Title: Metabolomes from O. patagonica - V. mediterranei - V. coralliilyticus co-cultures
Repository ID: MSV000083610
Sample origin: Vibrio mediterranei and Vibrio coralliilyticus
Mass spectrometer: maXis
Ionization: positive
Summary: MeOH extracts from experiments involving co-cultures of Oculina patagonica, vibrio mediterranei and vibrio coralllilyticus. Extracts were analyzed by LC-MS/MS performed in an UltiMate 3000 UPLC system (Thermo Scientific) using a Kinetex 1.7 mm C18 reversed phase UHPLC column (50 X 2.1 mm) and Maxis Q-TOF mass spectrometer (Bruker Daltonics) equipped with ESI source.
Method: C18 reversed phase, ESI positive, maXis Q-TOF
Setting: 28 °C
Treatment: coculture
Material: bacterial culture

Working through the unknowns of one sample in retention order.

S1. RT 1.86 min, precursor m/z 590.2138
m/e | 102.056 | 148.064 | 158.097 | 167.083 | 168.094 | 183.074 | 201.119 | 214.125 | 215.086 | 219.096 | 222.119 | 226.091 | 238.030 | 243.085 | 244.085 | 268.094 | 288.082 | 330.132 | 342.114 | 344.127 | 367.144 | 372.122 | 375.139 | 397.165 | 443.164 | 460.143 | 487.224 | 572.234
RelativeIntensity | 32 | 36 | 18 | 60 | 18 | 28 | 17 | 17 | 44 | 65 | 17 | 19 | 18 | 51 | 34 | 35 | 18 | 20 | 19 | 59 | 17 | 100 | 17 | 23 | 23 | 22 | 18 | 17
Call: Likely formula C23H35N5O11S ([M+H]+, ion C23H36N5O11S+). A better scan would help confirm this. Estimated probability 0.89.
Structure candidates for C23H35N5O11S [M+H]+, most likely first: CSCCC(NC(=O)C1CCC(=O)N1)C(=O)NC(CCC(=O)O)C(=O)NC(C)C(=O)NC(CCC(=O)O)C(=O)O (in silico): 18%; not listed: 82%
Peak formulas, by exact mass: 102.056 C4H8NO2+; 158.097 C11H12N+; 222.119 C6H16N5O4+; 268.094 C11H14N3O5+; 443.164 C19H27N2O10+; 487.224 C21H35N4O7S+

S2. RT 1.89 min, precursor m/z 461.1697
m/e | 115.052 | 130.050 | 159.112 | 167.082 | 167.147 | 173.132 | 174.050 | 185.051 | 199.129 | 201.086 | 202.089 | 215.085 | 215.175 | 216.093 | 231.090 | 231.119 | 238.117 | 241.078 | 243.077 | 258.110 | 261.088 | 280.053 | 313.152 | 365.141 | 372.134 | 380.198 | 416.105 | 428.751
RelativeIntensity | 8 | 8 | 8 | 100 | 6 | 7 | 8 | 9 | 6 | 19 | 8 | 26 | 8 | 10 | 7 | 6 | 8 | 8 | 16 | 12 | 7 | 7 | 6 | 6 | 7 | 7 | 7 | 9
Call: Best ion formula, uncertain: C18H29N4O8S+. A better scan would help confirm this. Estimated probability 0.77.
Peak formulas, by exact mass: 130.050 C5H8NO3+; 159.112 C7H15N2O2+; 167.082 C8H11N2O2+; 173.132 C13H17+; 201.086 C8H13N2O4+; 215.175 C11H23N2O2+; 238.117 C11H16N3O3+

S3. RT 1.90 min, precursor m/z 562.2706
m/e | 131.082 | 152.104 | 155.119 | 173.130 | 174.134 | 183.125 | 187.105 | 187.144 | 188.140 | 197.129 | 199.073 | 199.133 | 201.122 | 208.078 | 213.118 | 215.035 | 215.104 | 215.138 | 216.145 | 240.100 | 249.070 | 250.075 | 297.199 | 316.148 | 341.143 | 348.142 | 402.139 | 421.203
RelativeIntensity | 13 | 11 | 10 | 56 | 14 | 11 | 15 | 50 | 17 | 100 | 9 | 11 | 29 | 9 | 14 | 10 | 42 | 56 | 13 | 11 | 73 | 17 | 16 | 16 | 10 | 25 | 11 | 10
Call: Likely formula C23H39N5O11 ([M+H]+, ion C23H40N5O11+). A better scan would help confirm this. Estimated probability 0.92.
Peak formulas, by exact mass: 131.082 C5H11N2O2+; 152.104 C4H14N3O3+; 155.119 C8H15N2O+; 173.130 C8H17N2O2+; 183.125 C8H15N4O+; 187.144 C9H19N2O2+; 188.140 C8H18N3O2+; 197.129 C10H17N2O2+; 199.073 C8H11N2O4+; 208.078 C14H10NO+; 213.118 C5H17N4O5+; 215.104 C9H15N2O4+; 215.138 C10H19N2O3+; 216.145 C8H18N5O2+; 316.148 C8H22N5O8+; 341.143 C13H25O10+; 348.142 C13H22N3O8+; 402.139 C17H24NO10+

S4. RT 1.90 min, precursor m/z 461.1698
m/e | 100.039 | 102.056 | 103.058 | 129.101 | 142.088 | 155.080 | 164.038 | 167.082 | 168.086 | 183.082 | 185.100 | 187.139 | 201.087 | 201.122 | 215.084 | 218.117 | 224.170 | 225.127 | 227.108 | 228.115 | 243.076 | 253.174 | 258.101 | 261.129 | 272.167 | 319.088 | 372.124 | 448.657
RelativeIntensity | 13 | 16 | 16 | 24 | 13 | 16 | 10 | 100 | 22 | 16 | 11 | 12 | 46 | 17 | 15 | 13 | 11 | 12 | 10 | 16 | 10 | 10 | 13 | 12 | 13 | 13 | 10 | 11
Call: Best ion formula, uncertain: C18H29N4O8S+. A better scan would help confirm this. Estimated probability 0.72.
Peak formulas, by exact mass: 100.039 C4H6NO2+; 102.056 C4H8NO2+; 103.058 C5H11S+; 142.088 C7H12NO2+; 164.038 C5H10NO3S+; 167.082 C8H11N2O2+; 183.082 C13H11O+; 185.100 C10H17OS+; 201.087 C8H13N2O4+; 218.117 C13H16NO2+; 228.115 C13H14N3O+; 253.174 C14H25N2S+; 258.101 C8H20NO6S+; 319.088 C10H15N4O8+; 372.124 C15H22N3O6S+ loss of C3H7NO2

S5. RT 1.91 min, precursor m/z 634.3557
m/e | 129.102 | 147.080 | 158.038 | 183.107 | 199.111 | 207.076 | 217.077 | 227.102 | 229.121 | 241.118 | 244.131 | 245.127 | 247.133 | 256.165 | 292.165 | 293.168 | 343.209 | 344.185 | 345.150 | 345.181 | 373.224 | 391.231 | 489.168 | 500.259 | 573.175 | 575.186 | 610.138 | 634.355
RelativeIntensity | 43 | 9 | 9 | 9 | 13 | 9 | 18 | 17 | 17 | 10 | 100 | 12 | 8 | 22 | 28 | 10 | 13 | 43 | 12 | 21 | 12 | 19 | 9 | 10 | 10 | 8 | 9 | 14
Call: No confident match or formula.

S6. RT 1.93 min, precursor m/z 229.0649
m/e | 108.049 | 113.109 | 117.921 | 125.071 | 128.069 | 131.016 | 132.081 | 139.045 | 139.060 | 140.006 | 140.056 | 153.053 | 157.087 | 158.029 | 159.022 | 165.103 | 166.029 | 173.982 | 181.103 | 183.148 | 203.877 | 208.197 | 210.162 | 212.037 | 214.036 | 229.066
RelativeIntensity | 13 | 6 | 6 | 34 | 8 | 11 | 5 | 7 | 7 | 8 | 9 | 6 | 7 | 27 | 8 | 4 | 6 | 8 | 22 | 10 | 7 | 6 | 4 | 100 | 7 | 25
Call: Likely formula C9H12N2O3S ([M+H]+, ion C9H13N2O3S+). A better scan would help confirm this. Estimated probability 0.87.
Peak formulas, by exact mass: 108.049 C3H10NOS+; 125.071 C6H9N2O+; 131.016 C5H7O2S+ loss of C4H6N2O; 132.081 C9H10N+ loss of H3NO3S; 157.087 C8H13O3+ loss of CN2S; 159.022 C5H7N2O2S+ loss of C4H6O; 165.103 C9H13N2O+ loss of O2S; 212.037 C9H10NO3S+ loss of NH3; 229.066 C9H13N2O3S+ precursor

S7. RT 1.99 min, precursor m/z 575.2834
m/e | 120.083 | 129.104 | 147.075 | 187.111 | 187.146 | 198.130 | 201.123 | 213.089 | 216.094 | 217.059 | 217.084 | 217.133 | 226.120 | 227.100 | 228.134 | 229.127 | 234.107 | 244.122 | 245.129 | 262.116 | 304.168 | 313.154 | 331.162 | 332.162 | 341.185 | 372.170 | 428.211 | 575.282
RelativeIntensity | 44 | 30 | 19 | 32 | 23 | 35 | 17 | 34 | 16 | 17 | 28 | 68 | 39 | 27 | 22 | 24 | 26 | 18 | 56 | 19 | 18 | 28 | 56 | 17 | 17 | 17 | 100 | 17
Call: Tentatively NC(=O)CCC(NC(=O)C1CCCN1C(=O)C1CCCN1C(=O)C(N)Cc1ccccc1)C(=O)NC(CO)C(=O)O or a related isomer (C27H38N6O8, [M+H]+). A better scan would help confirm this. Estimated probability 0.67.
Structure candidates for C27H38N6O8 [M+H]+, most likely first: NC(=O)CCC(NC(=O)C1CCCN1C(=O)C1CCCN1C(=O)C(N)Cc1ccccc1)C(=O)NC(CO)C(=O)O: 67%; not listed: 33%
Peak formulas, by exact mass: 187.146 C9H19N2O2+; 201.123 C9H17N2O3+; 213.089 C10H9N6+; 217.133 C13H17N2O+; 227.100 C5H15N4O6+; 228.134 C10H18N3O3+; 245.129 C14H17N2O2+; 262.116 C8H16N5O5+; 313.154 C18H21N2O3+; 331.162 C13H23N4O6+; 372.170 C18H22N5O4+; 575.282 C27H39N6O8+ precursor

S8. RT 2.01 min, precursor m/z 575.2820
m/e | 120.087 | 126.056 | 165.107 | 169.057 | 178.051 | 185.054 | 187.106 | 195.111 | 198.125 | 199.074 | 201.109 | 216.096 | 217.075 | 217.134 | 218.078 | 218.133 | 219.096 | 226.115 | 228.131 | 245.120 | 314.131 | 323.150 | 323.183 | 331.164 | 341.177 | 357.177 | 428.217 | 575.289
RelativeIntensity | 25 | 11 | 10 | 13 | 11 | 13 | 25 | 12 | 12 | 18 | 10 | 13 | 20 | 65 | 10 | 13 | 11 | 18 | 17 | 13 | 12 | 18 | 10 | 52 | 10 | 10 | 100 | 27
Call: Tentatively NC(=O)CCC(NC(=O)C1CCCN1C(=O)C1CCCN1C(=O)C(N)Cc1ccccc1)C(=O)NC(CO)C(=O)O or a related isomer (C27H38N6O8, [M+H]+). A better scan would help confirm this. Estimated probability 0.67.
Structure candidates for C27H38N6O8 [M+H]+, most likely first: NC(=O)CCC(NC(=O)C1CCCN1C(=O)C1CCCN1C(=O)C(N)Cc1ccccc1)C(=O)NC(CO)C(=O)O: 67%; not listed: 33%
Peak formulas, by exact mass: 126.056 C6H8NO2+; 178.051 C9H8NO3+; 198.125 C9H16N3O2+; 201.109 C6H13N6O2+; 217.075 C15H9N2+; 217.134 C13H17N2O+; 226.115 C5H16N5O5+; 228.131 C5H18N5O5+; 357.177 C15H25N4O6+; 575.289 C27H39N6O8+ precursor
